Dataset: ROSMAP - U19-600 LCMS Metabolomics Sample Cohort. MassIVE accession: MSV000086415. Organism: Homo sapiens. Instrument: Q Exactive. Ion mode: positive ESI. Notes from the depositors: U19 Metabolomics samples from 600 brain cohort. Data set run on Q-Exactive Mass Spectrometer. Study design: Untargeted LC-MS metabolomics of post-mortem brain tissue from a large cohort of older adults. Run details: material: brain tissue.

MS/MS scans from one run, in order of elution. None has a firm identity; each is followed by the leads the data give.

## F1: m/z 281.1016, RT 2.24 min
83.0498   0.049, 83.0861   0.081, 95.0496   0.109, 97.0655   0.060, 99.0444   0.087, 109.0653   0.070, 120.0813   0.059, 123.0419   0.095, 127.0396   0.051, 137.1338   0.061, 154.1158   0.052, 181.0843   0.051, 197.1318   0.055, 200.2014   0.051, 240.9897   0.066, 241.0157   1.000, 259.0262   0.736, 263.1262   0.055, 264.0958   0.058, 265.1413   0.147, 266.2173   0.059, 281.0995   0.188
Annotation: The ion is C14H17O6+. A better scan would help confirm this. Some main peaks are unassigned, so the spectrum may be mixed.

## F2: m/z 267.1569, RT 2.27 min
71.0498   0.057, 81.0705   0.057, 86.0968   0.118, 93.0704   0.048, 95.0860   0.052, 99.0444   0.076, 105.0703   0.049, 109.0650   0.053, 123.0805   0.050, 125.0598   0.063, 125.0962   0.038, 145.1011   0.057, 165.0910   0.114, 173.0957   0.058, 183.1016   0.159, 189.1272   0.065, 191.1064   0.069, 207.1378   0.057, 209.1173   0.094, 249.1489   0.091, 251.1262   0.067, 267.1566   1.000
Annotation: Low-mass fragments fit 125.0962 C8H13O+, 99.0444 C5H7O2+, 95.0860 C7H11+, 86.0968 C5H12N+, 81.0705 C6H9+, 71.0498 C4H7O+. No formula scored well. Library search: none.

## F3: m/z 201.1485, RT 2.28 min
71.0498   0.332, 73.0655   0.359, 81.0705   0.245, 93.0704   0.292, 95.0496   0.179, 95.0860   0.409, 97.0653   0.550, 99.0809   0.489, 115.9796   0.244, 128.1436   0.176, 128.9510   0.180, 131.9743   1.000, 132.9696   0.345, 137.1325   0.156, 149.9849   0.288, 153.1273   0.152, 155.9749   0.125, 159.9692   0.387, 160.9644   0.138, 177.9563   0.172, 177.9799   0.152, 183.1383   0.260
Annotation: Neutral losses: H2O to 183.1383, CH2O2 + H2O to 137.1325. Low-mass fragments fit 137.1325 C10H17+, 128.1436 C8H18N+, 99.0809 C6H11O+, 97.0653 C6H9O+, 95.0860 C7H11+, 81.0705 C6H9+. No formula scored well. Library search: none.

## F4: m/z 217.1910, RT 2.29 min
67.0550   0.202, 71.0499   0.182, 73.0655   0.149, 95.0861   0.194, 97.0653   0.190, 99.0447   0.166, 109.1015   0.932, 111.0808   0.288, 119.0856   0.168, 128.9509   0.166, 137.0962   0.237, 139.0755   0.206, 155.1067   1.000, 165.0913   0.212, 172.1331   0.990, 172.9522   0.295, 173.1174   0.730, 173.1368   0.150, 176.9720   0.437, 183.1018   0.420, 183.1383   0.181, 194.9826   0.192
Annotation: Ion formula probably C11H25N2O2+. Some main peaks are unassigned, so the spectrum may be mixed.

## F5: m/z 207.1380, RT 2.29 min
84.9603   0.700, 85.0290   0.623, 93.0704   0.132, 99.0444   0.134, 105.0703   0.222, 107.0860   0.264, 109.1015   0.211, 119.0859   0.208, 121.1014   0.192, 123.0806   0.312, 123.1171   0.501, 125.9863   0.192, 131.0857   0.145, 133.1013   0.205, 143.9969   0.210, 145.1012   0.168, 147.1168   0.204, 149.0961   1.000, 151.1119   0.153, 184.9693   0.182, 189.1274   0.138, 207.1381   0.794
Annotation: C13H19O2+; most likely C13H18O2 as [M+H]+. No structure assigned. Estimated probability 0.87.
Annotated peaks: 207.1381 = precursor; 189.1274 = C13H17O+; 151.1119 = C10H15O+; 149.0961 = C10H13O+; 147.1168 = C11H15+; 145.1012 = C11H13+; 133.1013 = C10H13+; 131.0857 = C10H11+; 123.1171 = C9H15+; 123.0806 = C8H11O+; 121.1014 = C9H13+; 119.0859 = C9H11+; 109.1015 = C8H13+; 107.0860 = C8H11+; 105.0703 = C8H9+; 99.0444 = C5H7O2+; 93.0704 = C7H9+; 85.0290 = C4H5O2+

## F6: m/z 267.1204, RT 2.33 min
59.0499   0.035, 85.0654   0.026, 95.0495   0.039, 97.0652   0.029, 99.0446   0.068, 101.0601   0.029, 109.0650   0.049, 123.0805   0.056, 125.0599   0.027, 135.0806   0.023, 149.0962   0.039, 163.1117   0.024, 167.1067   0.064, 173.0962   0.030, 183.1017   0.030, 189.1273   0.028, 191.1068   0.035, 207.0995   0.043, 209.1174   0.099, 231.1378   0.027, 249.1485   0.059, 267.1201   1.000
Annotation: C12H20NaO5+; most likely C12H20O5 as [M+Na]+. No structure assigned. Estimated probability 0.83.
Annotated peaks: 267.1201 = precursor; 209.1174 = C12H17O3+; 207.0995 = C10H16NaO3+; 191.1068 = C12H15O2+; 183.1017 = C10H15O3+; 173.0962 = C12H13O+; 167.1067 = C10H15O2+; 163.1117 = C11H15O+; 149.0962 = C10H13O+; 135.0806 = C9H11O+; 125.0599 = C7H9O2+; 123.0805 = C8H11O+; 109.0650 = C7H9O+; 101.0601 = C5H9O2+; 99.0446 = C5H7O2+; 97.0652 = C6H9O+; 95.0495 = C6H7O+; 85.0654 = C5H9O+; 59.0499 = C3H7O+

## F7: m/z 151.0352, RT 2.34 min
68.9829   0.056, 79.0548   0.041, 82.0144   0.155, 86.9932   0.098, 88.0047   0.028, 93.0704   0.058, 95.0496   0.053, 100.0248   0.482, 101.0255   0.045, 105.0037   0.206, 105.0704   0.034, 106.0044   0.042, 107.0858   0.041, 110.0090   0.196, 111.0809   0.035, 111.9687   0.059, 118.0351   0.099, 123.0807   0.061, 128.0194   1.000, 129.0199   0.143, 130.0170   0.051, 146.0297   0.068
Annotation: Probably not a sample metabolite as such: magnesium adduct ion, MgC5H7N2O2+. Estimated probability 0.79.

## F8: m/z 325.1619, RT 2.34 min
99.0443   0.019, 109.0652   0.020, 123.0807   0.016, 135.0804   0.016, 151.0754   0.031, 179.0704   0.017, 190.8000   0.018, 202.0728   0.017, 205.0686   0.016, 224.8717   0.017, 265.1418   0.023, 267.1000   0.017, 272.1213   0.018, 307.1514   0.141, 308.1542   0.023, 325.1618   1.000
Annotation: Ion formula probably C15H26NaO6+.

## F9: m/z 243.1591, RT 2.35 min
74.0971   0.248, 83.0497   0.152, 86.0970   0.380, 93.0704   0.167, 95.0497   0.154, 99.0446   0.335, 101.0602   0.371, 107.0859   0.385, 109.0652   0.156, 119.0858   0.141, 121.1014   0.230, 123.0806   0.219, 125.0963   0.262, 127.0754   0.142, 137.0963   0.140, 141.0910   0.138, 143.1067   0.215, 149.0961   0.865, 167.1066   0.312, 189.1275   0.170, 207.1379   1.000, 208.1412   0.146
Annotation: Neutral losses: 2 H2O to 207.1379, 3 H2O to 189.1275. Low-mass fragments fit 143.1067 C8H15O2+, 141.0910 C8H13O2+, 137.0963 C9H13O+, 127.0754 C7H11O2+, 125.0963 C8H13O+, 123.0806 C8H11O+, 121.1014 C9H13+, 109.0652 C7H9O+, 107.0859 C8H11+, 101.0602 C5H9O2+, 99.0446 C5H7O2+, 95.0497 C6H7O+, 93.0704 C7H9+, 86.0970 C5H12N+, 83.0497 C5H7O+, 74.0971 C4H12N+. No formula scored well. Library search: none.

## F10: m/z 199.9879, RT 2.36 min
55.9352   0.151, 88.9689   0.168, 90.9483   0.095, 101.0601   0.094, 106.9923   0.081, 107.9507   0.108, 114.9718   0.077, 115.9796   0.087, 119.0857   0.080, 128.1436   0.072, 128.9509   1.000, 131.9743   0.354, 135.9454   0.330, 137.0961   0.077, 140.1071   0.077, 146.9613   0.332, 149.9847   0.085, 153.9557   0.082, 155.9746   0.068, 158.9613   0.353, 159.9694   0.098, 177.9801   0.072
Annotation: Likely inorganic or metal-containing ion. Estimated probability 0.80.

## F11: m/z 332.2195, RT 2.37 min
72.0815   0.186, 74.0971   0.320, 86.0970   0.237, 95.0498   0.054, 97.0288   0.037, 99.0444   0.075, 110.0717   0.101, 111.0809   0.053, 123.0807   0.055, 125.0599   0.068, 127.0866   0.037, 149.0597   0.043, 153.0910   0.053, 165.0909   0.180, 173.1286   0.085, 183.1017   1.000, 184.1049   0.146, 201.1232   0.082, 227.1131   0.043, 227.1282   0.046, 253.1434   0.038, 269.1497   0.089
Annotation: Low-mass fragments fit 173.1286 C8H17N2O2+, 125.0599 C7H9O2+, 123.0807 C8H11O+, 111.0809 C7H11O+, 110.0717 C5H8N3+, 99.0444 C5H7O2+, 95.0498 C6H7O+, 86.0970 C5H12N+, 74.0971 C4H12N+. No formula scored well. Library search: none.

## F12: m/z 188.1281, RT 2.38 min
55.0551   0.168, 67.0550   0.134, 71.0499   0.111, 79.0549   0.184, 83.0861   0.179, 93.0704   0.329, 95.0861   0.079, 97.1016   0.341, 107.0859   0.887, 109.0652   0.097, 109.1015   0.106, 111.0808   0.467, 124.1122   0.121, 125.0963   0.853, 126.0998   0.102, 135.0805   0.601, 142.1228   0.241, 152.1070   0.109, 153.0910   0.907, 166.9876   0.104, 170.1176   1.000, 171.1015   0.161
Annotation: Tentatively 9-amino-9-oxononanoic acid, NC(=O)CCCCCCCC(=O)O (C9H17NO3, [M+H]+). Likely class: Fatty Acyls. Estimated probability 0.51.
Chance of each structure for C9H17NO3 [M+H]+: 9-amino-9-oxononanoic acid, NC(=O)CCCCCCCC(=O)O: 0.51; 8-amino-7-oxononanoic acid, CC(N)C(=O)CCCCCC(=O)O: 0.07; 8-amino-2-methyl-8-oxooctanoic acid, CC(CCCCCC(N)=O)C(=O)O: 0.05; none of these: 0.37
Annotated peaks: 171.1015 = C9H15O3+; 170.1176 = C9H16NO2+; 153.0910 = C9H13O2+; 152.1070 = C9H14NO+; 142.1228 = C8H16NO+; 135.0805 = C9H11O+; 125.0963 = C8H13O+; 124.1122 = C8H14N+; 111.0808 = C7H11O+; 109.1015 = C8H13+; 109.0652 = C7H9O+; 107.0859 = C8H11+; 97.1016 = C7H13+; 95.0861 = C7H11+; 93.0704 = C7H9+; 83.0861 = C6H11+; 79.0549 = C6H7+; 71.0499 = C4H7O+; 67.0550 = C5H7+; 55.0551 = C4H7+

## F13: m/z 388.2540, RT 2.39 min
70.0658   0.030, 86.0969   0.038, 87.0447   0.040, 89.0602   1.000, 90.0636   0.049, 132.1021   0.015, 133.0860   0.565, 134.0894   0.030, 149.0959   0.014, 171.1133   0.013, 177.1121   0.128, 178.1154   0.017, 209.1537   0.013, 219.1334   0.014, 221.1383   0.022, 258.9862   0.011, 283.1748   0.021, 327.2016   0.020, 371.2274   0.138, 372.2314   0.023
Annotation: [M+NH4]+ of C16H34O9, probably Octaethylene glycol, OCCOCCOCCOCCOCCOCCOCCOCCO. Likely class: Organooxygen compounds. Estimated probability 0.89.
Chance of each structure for C16H34O9 [M+NH4]+: Octaethylene glycol, OCCOCCOCCOCCOCCOCCOCCOCCO: 0.89; none of these: 0.11
Annotated peaks: 177.1121 = C8H17O4+ (*CCOCCOCCOCCO); 133.0860 = C6H13O3+ (*CCOCCOCCO); 89.0602 = C4H9O2+ (*CCOCCO); 87.0447 = C4H7O2+

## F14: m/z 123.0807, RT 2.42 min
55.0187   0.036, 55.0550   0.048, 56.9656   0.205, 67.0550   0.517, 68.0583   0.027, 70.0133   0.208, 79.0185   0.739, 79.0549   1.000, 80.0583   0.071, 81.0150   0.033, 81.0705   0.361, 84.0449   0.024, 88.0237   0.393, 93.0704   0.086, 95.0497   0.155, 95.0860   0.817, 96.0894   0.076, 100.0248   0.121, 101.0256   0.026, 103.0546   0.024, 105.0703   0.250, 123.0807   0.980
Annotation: C8H11O+; most likely C8H10O as [M+H]+. No structure assigned. Estimated probability 0.86.
Annotated peaks: 123.0807 = precursor; 105.0703 = C8H9+; 95.0860 = C7H11+; 95.0497 = C6H7O+; 93.0704 = C7H9+; 81.0705 = C6H9+; 79.0549 = C6H7+; 79.0185 = C5H3O+; 67.0550 = C5H7+; 55.0550 = C4H7+

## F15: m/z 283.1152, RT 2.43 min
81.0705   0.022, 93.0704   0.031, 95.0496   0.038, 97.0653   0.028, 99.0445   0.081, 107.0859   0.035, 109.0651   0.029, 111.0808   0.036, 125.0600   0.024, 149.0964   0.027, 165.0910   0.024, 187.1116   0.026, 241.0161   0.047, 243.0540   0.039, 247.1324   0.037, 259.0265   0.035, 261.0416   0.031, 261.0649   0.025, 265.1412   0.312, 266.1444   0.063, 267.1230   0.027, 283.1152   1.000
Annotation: The ion is C12H20NaO6+. This ion alone may not settle the call.

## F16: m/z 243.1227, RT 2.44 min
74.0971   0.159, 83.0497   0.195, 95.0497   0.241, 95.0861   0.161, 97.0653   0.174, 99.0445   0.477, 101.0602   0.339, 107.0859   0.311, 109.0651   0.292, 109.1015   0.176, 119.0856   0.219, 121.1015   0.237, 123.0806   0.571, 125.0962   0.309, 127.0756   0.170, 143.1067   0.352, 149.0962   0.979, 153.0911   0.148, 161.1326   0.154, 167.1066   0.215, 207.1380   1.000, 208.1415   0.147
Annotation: C12H19O5+; most likely C12H18O5 as [M+H]+. No structure assigned. Estimated probability 0.83.
Annotated peaks: 167.1066 = C10H15O2+; 153.0911 = C9H13O2+; 149.0962 = C10H13O+; 143.1067 = C8H15O2+; 127.0756 = C7H11O2+; 125.0962 = C8H13O+; 123.0806 = C8H11O+; 121.1015 = C9H13+; 119.0856 = C9H11+; 109.1015 = C8H13+; 109.0651 = C7H9O+; 107.0859 = C8H11+; 101.0602 = C5H9O2+; 99.0445 = C5H7O2+; 97.0653 = C6H9O+; 95.0861 = C7H11+; 95.0497 = C6H7O+; 83.0497 = C5H7O+

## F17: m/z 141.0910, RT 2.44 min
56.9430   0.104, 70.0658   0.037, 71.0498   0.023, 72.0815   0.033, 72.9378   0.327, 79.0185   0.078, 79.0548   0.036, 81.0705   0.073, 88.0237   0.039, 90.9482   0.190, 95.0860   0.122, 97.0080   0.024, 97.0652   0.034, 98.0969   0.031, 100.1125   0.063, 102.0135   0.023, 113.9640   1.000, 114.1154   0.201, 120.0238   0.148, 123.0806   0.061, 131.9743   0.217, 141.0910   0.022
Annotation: The ion is C8H13O2+. A better scan would help confirm this. Some main peaks are unassigned, so the spectrum may be mixed.

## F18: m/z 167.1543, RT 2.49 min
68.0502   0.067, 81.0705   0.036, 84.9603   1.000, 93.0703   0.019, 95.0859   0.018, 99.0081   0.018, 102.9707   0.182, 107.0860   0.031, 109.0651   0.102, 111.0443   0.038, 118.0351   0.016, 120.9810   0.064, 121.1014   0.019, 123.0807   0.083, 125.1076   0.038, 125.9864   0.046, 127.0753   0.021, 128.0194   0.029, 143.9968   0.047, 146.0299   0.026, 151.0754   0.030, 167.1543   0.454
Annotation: The ion is C10H19N2+. This ion alone may not settle the call. Some main peaks are unassigned, so the spectrum may be mixed.

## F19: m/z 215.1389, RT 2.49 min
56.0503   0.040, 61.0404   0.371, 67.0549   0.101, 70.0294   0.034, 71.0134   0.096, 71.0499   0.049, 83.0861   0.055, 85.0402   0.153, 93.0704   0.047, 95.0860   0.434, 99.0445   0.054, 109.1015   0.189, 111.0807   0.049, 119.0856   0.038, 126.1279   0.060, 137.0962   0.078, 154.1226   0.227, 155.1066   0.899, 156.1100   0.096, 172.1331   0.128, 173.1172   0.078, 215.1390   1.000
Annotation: Tentatively Dethiobiotin, CC1NC(=O)NC1CCCCCC(=O)O (C10H18N2O3, [M+H]+). Estimated probability 0.58.
Chance of each structure for C10H18N2O3 [M+H]+: Dethiobiotin, CC1NC(=O)NC1CCCCCC(=O)O: 0.58; none of these: 0.42
Annotated peaks: 215.1390 = precursor; 173.1172 = C9H17O3+; 172.1331 = C9H18NO2+; 155.1066 = C9H15O2+; 154.1226 = C9H16NO+; 137.0962 = C9H13O+; 126.1279 = C8H16N+; 119.0856 = C9H11+; 111.0807 = C7H11O+; 109.1015 = C8H13+; 99.0445 = C5H7O2+; 95.0860 = C7H11+; 93.0704 = C7H9+; 85.0402 = C3H5N2O+; 83.0861 = C6H11+; 71.0499 = C4H7O+; 71.0134 = C3H3O2+; 67.0549 = C5H7+; 56.0503 = C3H6N+

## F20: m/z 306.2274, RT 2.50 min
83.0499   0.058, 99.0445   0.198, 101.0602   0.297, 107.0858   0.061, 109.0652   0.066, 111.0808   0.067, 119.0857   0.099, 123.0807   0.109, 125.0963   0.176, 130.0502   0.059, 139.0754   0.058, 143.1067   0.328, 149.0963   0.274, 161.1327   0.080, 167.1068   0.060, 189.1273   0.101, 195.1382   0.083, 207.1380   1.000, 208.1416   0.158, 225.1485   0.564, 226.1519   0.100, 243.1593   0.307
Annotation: C15H32NO5+; most likely C15H28O5 as [M+NH4]+. No structure assigned. Estimated probability 0.86.
Annotated peaks: 243.1593 = C13H23O4+; 225.1485 = C13H21O3+; 207.1380 = C13H19O2+; 195.1382 = C12H19O2+; 189.1273 = C13H17O+; 167.1068 = C10H15O2+; 161.1327 = C12H17+; 149.0963 = C10H13O+; 143.1067 = C8H15O2+; 139.0754 = C8H11O2+; 125.0963 = C8H13O+; 123.0807 = C8H11O+; 119.0857 = C9H11+; 111.0808 = C7H11O+; 109.0652 = C7H9O+; 107.0858 = C8H11+; 101.0602 = C5H9O2+; 99.0445 = C5H7O2+; 83.0499 = C5H7O+

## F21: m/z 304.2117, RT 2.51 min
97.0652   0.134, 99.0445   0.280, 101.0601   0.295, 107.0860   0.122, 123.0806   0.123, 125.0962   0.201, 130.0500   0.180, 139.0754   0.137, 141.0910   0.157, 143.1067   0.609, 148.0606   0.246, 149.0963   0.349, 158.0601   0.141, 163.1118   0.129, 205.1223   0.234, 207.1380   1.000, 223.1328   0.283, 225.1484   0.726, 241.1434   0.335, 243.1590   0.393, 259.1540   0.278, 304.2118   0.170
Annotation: Ion formula probably C15H30NO5+. Estimated probability 0.81.
Annotated peaks: 304.2118 = precursor; 259.1540 = C13H23O5+; 243.1590 = C13H23O4+; 241.1434 = C13H21O4+; 225.1484 = C13H21O3+; 223.1328 = C13H19O3+; 207.1380 = C13H19O2+; 205.1223 = C13H17O2+; 163.1118 = C11H15O+; 149.0963 = C10H13O+; 143.1067 = C8H15O2+; 141.0910 = C8H13O2+; 139.0754 = C8H11O2+; 125.0962 = C8H13O+; 123.0806 = C8H11O+; 107.0860 = C8H11+; 101.0601 = C5H9O2+; 99.0445 = C5H7O2+; 97.0652 = C6H9O+

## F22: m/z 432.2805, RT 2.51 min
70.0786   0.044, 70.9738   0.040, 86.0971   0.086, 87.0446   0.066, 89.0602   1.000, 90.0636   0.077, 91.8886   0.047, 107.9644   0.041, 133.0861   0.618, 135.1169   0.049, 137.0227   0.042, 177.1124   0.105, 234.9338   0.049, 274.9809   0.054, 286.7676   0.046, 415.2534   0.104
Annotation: [M+NH4]+ of C18H38O10, probably Nonaethylene glycol, OCCOCCOCCOCCOCCOCCOCCOCCOCCO. Likely class: Organooxygen compounds. Estimated probability 0.85.
Chance of each structure for C18H38O10 [M+NH4]+: Nonaethylene glycol, OCCOCCOCCOCCOCCOCCOCCOCCOCCO: 0.85; none of these: 0.15
Annotated peaks: 177.1124 = C8H17O4+ (*CCOCCOCCOCCO); 135.1169 = C10H15+; 133.0861 = C6H13O3+ (*CCOCCOCCO); 89.0602 = C4H9O2+ (*CCOCCO); 87.0446 = C4H7O2+
